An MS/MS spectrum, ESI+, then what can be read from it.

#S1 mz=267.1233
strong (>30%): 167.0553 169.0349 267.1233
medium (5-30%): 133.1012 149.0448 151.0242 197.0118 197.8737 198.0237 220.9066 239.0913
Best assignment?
Reads as siloxane background ion. Confidence 0.95. It comes off at 275 s.

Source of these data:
MS platform: Q Exactive
This injection: run type: blank
Project: Bacteriophage
Accession: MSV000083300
